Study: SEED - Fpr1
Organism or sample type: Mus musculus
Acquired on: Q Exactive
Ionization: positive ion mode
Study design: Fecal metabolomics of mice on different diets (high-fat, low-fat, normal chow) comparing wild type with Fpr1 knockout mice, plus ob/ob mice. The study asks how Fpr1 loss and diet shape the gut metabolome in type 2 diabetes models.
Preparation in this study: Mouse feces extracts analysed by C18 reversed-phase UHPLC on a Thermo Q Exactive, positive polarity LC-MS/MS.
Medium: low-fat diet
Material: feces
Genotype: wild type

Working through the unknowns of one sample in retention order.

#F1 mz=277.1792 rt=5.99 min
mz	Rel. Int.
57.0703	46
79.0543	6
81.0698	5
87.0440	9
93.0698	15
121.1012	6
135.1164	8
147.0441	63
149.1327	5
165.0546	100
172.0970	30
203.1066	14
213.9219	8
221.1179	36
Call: [M+H]+ of C17H24O3; best candidate, uncertain: 3,5-Di-tert-butyl-4-hydroxycinnamic acid, (E)-, CC(C)(C)c1cc(C=CC(=O)O)cc(C(C)(C)C)c1O. Estimated probability 0.62.
Ranked candidates for C17H24O3 [M+H]+: 3,5-Di-tert-butyl-4-hydroxycinnamic acid, (E)-, CC(C)(C)c1cc(C=CC(=O)O)cc(C(C)(C)C)c1O (62%); 3-(3,5-ditert-butyl-2-hydroxyphenyl)prop-2-enoic acid, CC(C)(C)c1cc(C=CC(=O)O)c(O)c(C(C)(C)C)c1 (4%); 6,8-ditert-butyl-2-hydroxy-2,3-dihydrochromen-4-one, CC(C)(C)c1cc2c(c(C(C)(C)C)c1)OC(O)CC2=O (3%); other (31%)
Peaks: 221.1179 = C13H17O3+ (loss of C4H8); 203.1066 = C13H15O2+ (loss of C4H10O); 165.0546 = C9H9O3+ (loss of C8H16); 149.1327 = C11H17+ (loss of C6H8O3); 147.0441 = C9H7O2+ (loss of C8H18O); 135.1164 = C10H15+ (loss of C7H10O3); 121.1012 = C9H13+ (loss of C8H12O3); 93.0698 = C7H9+ (loss of C10H16O3); 87.0440 = C4H7O2+ (loss of C13H18O); 81.0698 = C6H9+ (loss of C11H16O3); 79.0543 = C6H7+ (loss of C11H18O3); 57.0703 = C4H9+

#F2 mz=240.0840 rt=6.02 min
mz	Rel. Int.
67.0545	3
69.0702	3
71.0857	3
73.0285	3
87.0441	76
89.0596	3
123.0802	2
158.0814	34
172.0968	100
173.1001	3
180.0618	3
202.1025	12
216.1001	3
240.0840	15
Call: Ion formula probably C9H15NNaO5+. Another ion of the same compound would help confirm this. Estimated probability 0.86.
Peaks: 240.0840 = C9H15NNaO5+ (precursor); 172.0968 = C8H14NO3+ (loss of CHNaO2); 158.0814 = C7H12NO3+ (loss of C2H3NaO2); 87.0441 = C4H7O2+ (loss of C5H8NNaO3)

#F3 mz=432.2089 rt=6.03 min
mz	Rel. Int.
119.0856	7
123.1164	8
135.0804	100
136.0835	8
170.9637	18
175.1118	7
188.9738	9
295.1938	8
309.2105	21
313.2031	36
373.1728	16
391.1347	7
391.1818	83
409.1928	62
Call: Low-mass fragments fit 135.0804 C9H11O+, 123.1164 C9H15+, 119.0856 C9H11+.

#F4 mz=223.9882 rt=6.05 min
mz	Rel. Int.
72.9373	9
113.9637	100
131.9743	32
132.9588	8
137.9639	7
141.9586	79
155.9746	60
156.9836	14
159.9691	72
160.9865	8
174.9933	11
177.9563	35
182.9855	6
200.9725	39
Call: Reads as inorganic or metal-containing ion. Estimated probability 0.80.

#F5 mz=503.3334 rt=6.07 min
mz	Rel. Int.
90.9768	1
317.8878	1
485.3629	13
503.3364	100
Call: Ion formula probably C28H48NaO6+.

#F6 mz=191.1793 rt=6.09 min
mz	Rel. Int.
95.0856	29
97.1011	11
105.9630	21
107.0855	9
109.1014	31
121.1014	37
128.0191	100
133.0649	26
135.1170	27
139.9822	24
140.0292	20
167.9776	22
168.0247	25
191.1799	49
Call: Ion formula probably C14H23+. Much of the strong signal is not assigned to this ion.

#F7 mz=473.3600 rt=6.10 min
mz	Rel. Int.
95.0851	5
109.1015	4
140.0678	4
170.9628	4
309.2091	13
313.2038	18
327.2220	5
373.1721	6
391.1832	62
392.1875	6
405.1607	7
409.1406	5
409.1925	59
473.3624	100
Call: Ion formula probably C30H49O4+. A better scan would help confirm this. Much of the strong signal is not assigned to this ion.

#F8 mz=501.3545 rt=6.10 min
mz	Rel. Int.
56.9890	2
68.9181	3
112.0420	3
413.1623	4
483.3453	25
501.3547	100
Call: Ion formula probably C29H50NaO5+. Estimated probability 0.81.
Ranked candidates for C29H50O5 [M+Na]+: CCC(C(C)C)C(O)C(O)C(C)C1CCC2C3CC(=O)C4(O)CC(O)CCC4(C)C3CCC12C (27%); other (73%)
Peaks: 501.3547 = C29H50NaO5+ (precursor); 483.3453 = C29H48NaO4+ (loss of H2O)

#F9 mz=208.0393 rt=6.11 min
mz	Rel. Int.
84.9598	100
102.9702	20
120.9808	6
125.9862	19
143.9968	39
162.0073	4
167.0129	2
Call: Probably not a sample metabolite as such: calcium adduct ion, CaC7H10N3O2+. Estimated probability 0.80.

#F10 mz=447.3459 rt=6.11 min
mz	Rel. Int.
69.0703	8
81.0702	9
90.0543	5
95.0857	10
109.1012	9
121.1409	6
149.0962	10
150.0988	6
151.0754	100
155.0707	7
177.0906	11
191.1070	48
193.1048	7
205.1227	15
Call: Tentatively 13'-Carboxy-gamma-tocopherol, Cc1c(O)cc2c(c1C)OC(C)(CCCC(C)CCCC(C)CCCC(C)C(=O)O)CC2 or a related isomer (C28H46O4, [M+H]+). Likely class: Prenol lipids. Estimated probability 0.51.
Ranked candidates for C28H46O4 [M+H]+: 13'-Carboxy-gamma-tocopherol, Cc1c(O)cc2c(c1C)OC(C)(CCCC(C)CCCC(C)CCCC(C)C(=O)O)CC2 (32%); CC1=C(C)C(=O)C(CCC(C)CCCC(C)CCCC(C)CCCC(C)C(=O)O)=CC1=O (11%); COc1cc(C)c2c(c1)CCC(C)(CCCC(C)CCCC(C)CCCC(C)C(=O)O)O2 (3%); other (54%)
Peaks: 205.1227 = C13H17O2+; 191.1070 = C12H15O2+; 177.0906 = C11H13O2+; 155.0707 = C8H11O3+; 151.0754 = C9H11O2+; 149.0962 = C10H13O+; 109.1012 = C8H13+; 95.0857 = C7H11+; 81.0702 = C6H9+; 69.0703 = C5H9+

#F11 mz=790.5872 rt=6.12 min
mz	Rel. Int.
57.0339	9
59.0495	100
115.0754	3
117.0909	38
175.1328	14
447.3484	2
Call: [M+NH4]+ of C39H80O14, probably CC(O)COC(C)COC(C)COC(C)COC(C)COC(C)COC(C)COC(C)COC(C)COC(C)COC(C)COC(C)COC(C)CO. Likely class: Organooxygen compounds. Estimated probability 0.77.
Ranked candidates for C39H80O14 [M+NH4]+: CC(O)COC(C)COC(C)COC(C)COC(C)COC(C)COC(C)COC(C)COC(C)COC(C)COC(C)COC(C)COC(C)CO (77%); other (23%)
Peaks: 175.1328 = C9H19O3+; 117.0909 = C6H13O2+; 59.0495 = C3H7O+; 57.0339 = C3H5O+

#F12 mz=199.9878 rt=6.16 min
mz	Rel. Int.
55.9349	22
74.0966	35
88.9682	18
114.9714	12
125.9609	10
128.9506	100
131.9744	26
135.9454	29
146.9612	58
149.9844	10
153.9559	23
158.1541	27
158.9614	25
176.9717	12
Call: Reads as inorganic or metal-containing ion. Estimated probability 0.80.

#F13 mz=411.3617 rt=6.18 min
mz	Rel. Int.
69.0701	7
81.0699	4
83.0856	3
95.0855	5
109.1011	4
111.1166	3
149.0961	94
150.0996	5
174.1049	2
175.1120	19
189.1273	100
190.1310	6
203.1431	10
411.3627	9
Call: Tentatively CC(C)=CCCC(C)CCCC(C)=CCCC1(C)CCc2cc(C)c(C)c(C)c2O1 or a related isomer (C29H46O, [M+H]+). Likely class: Prenol lipids. Estimated probability 0.51.
Ranked candidates: CC(C)=CCCC(C)CCCC(C)=CCCC1(C)CCc2cc(C)c(C)c(C)c2O1 as [M+H]+ (9%); CC(C)=CCCC(C)CCCC(C)CCCC1(C)CCc2c(C)c(O)c(C)c(C)c2O1 as [M+H-H2O]+ (6%); CC(C)=CCCC(C)CCCC(C)=CCCC1(C)CCc2c(C)cc(C)c(C)c2O1 as [M+H]+ (in silico) (3%); other (82%)
Peaks: 411.3627 = C29H47O+ (precursor); 203.1431 = C14H19O+; 189.1273 = C13H17O+; 175.1120 = C12H15O+; 149.0961 = C10H13O+; 95.0855 = C7H11+; 81.0699 = C6H9+; 69.0701 = C5H9+

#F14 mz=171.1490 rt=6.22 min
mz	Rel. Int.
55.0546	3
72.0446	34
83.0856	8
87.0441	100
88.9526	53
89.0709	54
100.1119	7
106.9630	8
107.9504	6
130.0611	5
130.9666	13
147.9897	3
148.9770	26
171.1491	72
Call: Ion C9H19N2O+, likely [M+H]+ of C9H18N2O; structure open. Much of the strong signal is not assigned to this ion.

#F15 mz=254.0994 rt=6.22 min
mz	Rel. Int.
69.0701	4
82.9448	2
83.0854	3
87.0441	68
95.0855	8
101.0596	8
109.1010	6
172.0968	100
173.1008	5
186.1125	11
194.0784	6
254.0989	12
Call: [M+Na]+ of C10H17NO5; best candidate, uncertain: 2-[acetyl(2-acetyloxyethyl)amino]ethyl acetate, CC(=O)OCCN(CCOC(C)=O)C(C)=O. Likely class: Carboxylic acids and derivatives. Estimated probability 0.64.
Ranked candidates for C10H17NO5 [M+Na]+: 2-[acetyl(2-acetyloxyethyl)amino]ethyl acetate, CC(=O)OCCN(CCOC(C)=O)C(C)=O (64%); other (36%)
Peaks: 254.0989 = C10H17NNaO5+ (precursor); 194.0784 = C8H13NNaO3+ (loss of C2H4O2); 186.1125 = C9H16NO3+ (loss of CHNaO2); 172.0968 = C8H14NO3+ (loss of C2H3NaO2); 109.1010 = C8H13+ (loss of C2H4NNaO5); 101.0596 = C5H9O2+ (loss of C5H8NNaO3); 95.0855 = C7H11+ (loss of C3H6NNaO5); 87.0441 = C4H7O2+ (loss of C6H10NNaO3)
